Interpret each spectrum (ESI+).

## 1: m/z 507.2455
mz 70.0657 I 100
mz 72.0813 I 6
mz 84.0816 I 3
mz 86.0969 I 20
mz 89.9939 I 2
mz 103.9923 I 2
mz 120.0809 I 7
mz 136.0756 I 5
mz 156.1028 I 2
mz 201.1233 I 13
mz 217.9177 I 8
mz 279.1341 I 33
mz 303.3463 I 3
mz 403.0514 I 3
Ion C24H35N4O8+, likely [M+H]+ of C24H34N4O8; structure open. Retention 4.5 min.
Peak assignments: 279.1341: C14H19N2O4+; 201.1233: C9H17N2O3+; 136.0756: C8H10NO+; 120.0809: C8H10N+; 86.0969: C5H12N+; 72.0813: C4H10N+; 70.0657: C4H8N+

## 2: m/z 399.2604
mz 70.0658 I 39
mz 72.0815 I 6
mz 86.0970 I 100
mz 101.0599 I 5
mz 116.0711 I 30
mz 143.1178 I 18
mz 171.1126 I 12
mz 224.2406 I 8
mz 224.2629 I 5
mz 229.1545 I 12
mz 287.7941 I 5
Tentatively Ile-Gly-Leu-Pro, CCC(C)C(N)C(=O)NCC(=O)NC(CC(C)C)C(=O)N1CCCC1C(=O)O or a related isomer (C19H34N4O5, [M+H]+). Retention 4.7 min.
Peak assignments: 229.1545: C11H21N2O3+; 171.1126: C8H15N2O2+; 143.1178: C7H15N2O+; 116.0711: C5H10NO2+; 101.0599: C5H9O2+; 86.0970: C5H12N+; 72.0815: C4H10N+; 70.0658: C4H8N+

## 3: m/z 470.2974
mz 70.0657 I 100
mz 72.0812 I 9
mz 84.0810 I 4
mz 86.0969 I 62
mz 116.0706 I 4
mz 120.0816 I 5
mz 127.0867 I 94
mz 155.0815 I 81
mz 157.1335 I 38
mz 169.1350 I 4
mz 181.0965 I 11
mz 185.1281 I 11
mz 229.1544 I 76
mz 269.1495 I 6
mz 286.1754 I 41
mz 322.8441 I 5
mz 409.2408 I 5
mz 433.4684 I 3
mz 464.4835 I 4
Best ion formula, uncertain: C22H40N5O6+. This spectrum alone may not be enough to confirm it. Retention 4.6 min.
Peak assignments: 269.1495: C13H21N2O4+; 229.1544: C11H21N2O3+; 185.1281: C9H17N2O2+; 181.0965: C7H11N5O+•; 157.1335: C8H17N2O+; 155.0815: C7H11N2O2+; 127.0867: C6H11N2O+; 120.0816: C8H10N+; 86.0969: C5H12N+; 72.0812: C4H10N+; 70.0657: C4H8N+
Chance of each structure for C22H39N5O6 [M+H]+: Gln-Leu-Leu-Pro, CC(C)CC(NC(=O)C(N)CCC(N)=O)C(=O)NC(CC(C)C)C(=O)N1CCCC1C(=O)O 15%; other 85%

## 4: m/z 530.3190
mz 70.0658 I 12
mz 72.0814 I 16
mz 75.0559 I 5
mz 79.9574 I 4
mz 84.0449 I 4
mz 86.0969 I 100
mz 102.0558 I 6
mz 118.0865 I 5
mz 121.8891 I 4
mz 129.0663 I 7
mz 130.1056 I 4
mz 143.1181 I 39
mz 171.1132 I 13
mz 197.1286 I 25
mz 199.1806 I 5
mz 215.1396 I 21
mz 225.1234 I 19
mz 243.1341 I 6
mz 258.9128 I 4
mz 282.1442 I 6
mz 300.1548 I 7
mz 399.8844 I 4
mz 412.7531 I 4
Ion C24H44N5O8+, likely [M+H]+ of C24H43N5O8; structure open. A better scan would help confirm this. Retention 4.7 min.
Peak assignments: 243.1341: C11H19N2O4+; 225.1234: C11H17N2O3+; 215.1396: C10H19N2O3+; 199.1806: C11H23N2O+; 197.1286: C10H17N2O2+; 171.1132: C8H15N2O2+; 143.1181: C7H15N2O+; 129.0663: C5H9N2O2+; 118.0865: C5H12NO2+; 102.0558: C4H8NO2+; 86.0969: C5H12N+; 84.0449: C4H6NO+; 75.0559: C2H7N2O+; 72.0814: C4H10N+; 70.0658: C4H8N+

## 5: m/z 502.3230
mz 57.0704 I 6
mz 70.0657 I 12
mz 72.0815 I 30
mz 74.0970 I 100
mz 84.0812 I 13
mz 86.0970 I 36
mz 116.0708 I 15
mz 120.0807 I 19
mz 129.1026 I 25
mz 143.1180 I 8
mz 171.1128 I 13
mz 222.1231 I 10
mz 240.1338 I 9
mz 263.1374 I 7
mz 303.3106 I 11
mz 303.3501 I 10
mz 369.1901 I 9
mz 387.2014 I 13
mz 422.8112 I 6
Best ion formula, uncertain: C23H44N5O7+. Another ion of the same compound would help confirm this. Retention 4.5 min.
Peak assignments: 387.2014: C17H29N3O7+•; 240.1338: C11H18N3O3+; 171.1128: C8H15N2O2+; 143.1180: C7H15N2O+; 129.1026: C6H13N2O+; 120.0807: C8H10N+; 116.0708: C5H10NO2+; 86.0970: C5H12N+; 84.0812: C5H10N+; 74.0970: C4H12N+; 72.0815: C4H10N+; 70.0657: C4H8N+; 57.0704: C4H9+

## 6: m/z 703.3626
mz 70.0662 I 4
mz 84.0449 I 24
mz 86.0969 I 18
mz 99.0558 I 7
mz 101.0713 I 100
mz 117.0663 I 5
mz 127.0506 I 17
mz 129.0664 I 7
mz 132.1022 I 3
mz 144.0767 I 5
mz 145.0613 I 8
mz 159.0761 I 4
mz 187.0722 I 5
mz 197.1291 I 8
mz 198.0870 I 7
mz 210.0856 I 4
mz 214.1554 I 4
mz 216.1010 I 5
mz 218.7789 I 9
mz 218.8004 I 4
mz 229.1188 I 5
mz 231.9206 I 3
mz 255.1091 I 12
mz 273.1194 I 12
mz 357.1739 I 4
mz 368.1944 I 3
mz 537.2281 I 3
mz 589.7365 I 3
Small ions: 145.0613 C5H9N2O3+, 129.0664 C5H9N2O2+, 127.0506 C5H7N2O2+, 117.0663 C4H9N2O2+, 101.0713 C4H9N2O+, 99.0558 C4H7N2O+, 86.0969 C5H12N+, 84.0449 C4H6NO+. Retention 4.5 min.

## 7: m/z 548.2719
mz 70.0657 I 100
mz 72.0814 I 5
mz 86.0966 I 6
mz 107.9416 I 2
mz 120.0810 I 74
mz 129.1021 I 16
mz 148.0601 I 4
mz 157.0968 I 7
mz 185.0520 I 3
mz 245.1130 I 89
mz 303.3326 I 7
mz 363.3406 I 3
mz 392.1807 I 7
Best ion formula, uncertain: C26H38N5O8+. Another ion of the same compound would help confirm this. Retention 4.5 min.
Peak assignments: 245.1130: C10H17N2O5+; 157.0968: C7H13N2O2+; 148.0601: C5H10NO4+; 129.1021: C6H13N2O+; 120.0810: C8H10N+; 86.0966: C5H12N+; 72.0814: C4H10N+; 70.0657: C4H8N+

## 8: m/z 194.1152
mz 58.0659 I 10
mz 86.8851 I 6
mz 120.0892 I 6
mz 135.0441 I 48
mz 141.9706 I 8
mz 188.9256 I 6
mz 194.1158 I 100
Ion formula C9H17NNaO2+; adduct and structure open. Another ion of the same compound would help confirm this. Retention 4.6 min.

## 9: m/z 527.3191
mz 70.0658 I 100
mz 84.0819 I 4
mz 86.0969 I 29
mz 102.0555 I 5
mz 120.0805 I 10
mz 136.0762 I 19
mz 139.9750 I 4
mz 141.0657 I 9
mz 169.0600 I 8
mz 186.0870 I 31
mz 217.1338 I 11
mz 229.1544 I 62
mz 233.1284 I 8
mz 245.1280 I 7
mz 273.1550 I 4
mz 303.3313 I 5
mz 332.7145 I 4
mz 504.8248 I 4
Small ions: 136.0762 C8H10NO+, 86.0969 C5H12N+. Retention 4.5 min.

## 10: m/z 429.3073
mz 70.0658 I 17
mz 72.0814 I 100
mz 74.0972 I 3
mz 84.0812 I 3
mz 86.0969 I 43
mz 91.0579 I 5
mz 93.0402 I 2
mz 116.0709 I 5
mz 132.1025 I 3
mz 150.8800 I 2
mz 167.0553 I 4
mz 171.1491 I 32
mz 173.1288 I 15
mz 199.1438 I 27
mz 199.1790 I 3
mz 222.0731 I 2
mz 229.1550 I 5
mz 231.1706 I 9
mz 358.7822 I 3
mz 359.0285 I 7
Ion C21H41N4O5+, likely [M+H]+ of C21H40N4O5; structure open. A better scan would help confirm this. Retention 4.6 min.
Peak assignments: 231.1706: C11H23N2O3+; 229.1550: C11H21N2O3+; 199.1438: C10H19N2O2+; 173.1288: C8H17N2O2+; 171.1491: C9H19N2O+; 116.0709: C5H10NO2+; 86.0969: C5H12N+; 72.0814: C4H10N+; 70.0658: C4H8N+

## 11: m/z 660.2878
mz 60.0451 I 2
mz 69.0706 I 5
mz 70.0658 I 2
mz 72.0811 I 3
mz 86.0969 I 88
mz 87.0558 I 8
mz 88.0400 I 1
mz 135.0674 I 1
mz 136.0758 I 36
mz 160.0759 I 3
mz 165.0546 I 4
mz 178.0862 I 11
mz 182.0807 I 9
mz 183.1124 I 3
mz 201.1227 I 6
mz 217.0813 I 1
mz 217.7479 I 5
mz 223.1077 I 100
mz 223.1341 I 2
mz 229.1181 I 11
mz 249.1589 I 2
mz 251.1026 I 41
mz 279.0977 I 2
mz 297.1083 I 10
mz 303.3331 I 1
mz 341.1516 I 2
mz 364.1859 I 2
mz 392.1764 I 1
Best ion formula, uncertain: C31H42N5O11+. Retention 4.6 min.
Peak assignments: 297.1083: C13H17N2O6+; 251.1026: C12H15N2O4+; 229.1181: C10H17N2O4+; 223.1077: C11H15N2O3+; 182.0807: C9H12NO3+; 178.0862: C10H12NO2+; 136.0758: C8H10NO+; 87.0558: C3H7N2O+; 86.0969: C5H12N+; 69.0706: C5H9+

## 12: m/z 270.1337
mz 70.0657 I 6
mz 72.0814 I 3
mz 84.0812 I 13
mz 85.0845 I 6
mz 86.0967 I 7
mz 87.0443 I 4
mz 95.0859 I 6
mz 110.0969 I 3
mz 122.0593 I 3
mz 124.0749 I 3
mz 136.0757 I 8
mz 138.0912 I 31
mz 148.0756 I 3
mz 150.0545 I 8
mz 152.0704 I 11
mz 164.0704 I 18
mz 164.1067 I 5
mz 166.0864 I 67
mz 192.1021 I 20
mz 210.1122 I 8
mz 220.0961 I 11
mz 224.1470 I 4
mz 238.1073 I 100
Ion C13H20NO5+, likely [M+H]+ of C13H19NO5; structure open. Retention 4.5 min.
Peak assignments: 238.1073: C12H16NO4+; 210.1122: C11H16NO3+; 192.1021: C11H14NO2+; 166.0864: C9H12NO2+; 164.1067: C10H14NO+; 164.0704: C9H10NO2+; 152.0704: C8H10NO2+; 150.0545: C8H8NO2+; 138.0912: C8H12NO+; 136.0757: C8H10NO+; 95.0859: C7H11+; 87.0443: C4H7O2+; 86.0967: C5H12N+; 84.0812: C5H10N+; 70.0657: C4H8N+

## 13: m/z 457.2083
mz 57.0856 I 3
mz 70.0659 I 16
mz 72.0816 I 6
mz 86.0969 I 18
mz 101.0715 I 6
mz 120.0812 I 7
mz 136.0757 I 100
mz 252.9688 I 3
Candidate ion formulas, none certain: C23H29N4O6+ (66% of fragment height). Small ions: 136.0757 C8H10NO+, 120.0812 C8H10N+, 101.0715 C4H9N2O+, 86.0969 C5H12N+. Retention 4.5 min.

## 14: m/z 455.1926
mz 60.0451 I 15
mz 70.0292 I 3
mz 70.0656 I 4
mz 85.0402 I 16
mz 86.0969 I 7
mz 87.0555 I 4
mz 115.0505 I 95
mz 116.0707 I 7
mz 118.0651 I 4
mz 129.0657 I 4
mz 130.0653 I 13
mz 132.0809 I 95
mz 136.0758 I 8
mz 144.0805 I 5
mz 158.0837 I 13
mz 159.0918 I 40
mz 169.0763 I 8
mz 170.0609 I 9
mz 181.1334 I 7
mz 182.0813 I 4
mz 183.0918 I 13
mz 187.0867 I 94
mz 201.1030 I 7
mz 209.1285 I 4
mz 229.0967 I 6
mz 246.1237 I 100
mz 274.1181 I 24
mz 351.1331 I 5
[M+H]+ of C23H26N4O6; probably NC(CO)C(=O)NC(Cc1c[nH]c2ccccc12)C(=O)NC(Cc1ccc(O)cc1)C(=O)O or a near isomer. Class: Polypeptides. Retention 4.7 min.
Peak assignments: 246.1237: C13H16N3O2+; 229.0967: C13H13N2O2+; 209.1285: C11H17N2O2+; 201.1030: C12H13N2O+; 187.0867: C11H11N2O+; 183.0918: C12H11N2+; 181.1334: C10H17N2O+; 170.0609: C11H8NO+; 169.0763: C11H9N2+; 159.0918: C10H11N2+; 158.0837: C10H10N2+•; 144.0805: C10H10N+; 136.0758: C8H10NO+; 132.0809: C9H10N+; 130.0653: C9H8N+; 129.0657: C5H9N2O2+; 116.0707: C5H10NO2+; 115.0505: C4H7N2O2+; 87.0555: C3H7N2O+; 86.0969: C5H12N+; 85.0402: C3H5N2O+; 60.0451: C2H6NO+
Chance of each structure for C23H26N4O6 [M+H]+: NC(CO)C(=O)NC(Cc1c[nH]c2ccccc12)C(=O)NC(Cc1ccc(O)cc1)C(=O)O 75%; other 25%

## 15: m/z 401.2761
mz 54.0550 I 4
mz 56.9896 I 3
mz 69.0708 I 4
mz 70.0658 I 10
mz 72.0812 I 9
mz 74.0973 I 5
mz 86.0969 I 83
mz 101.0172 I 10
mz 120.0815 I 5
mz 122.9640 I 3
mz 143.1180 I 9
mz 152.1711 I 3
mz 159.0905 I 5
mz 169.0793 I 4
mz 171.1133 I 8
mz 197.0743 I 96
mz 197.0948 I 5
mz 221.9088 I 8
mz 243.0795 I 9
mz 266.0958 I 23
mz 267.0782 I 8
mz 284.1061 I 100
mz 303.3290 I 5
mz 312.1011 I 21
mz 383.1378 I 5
Ion formula C19H37N4O5+; adduct and structure open. A better scan would help confirm this. Much of the strong signal is not assigned to this ion. Retention 4.5 min.

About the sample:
Source: Tolypothrix tenuis SAG 94.79
Instrument: Q Exactive HF
Study design: Twenty cyanobacterial strains were grown in shaking flasks to build reference metabolomes for microbeMASST. Supernatants were extracted by solid phase extraction and cell pellets with 80% methanol, so each strain is measured in two extract types.
Run details: setting: shaking flask culture; material: culture supernatant; extract: solid phase extraction
Title: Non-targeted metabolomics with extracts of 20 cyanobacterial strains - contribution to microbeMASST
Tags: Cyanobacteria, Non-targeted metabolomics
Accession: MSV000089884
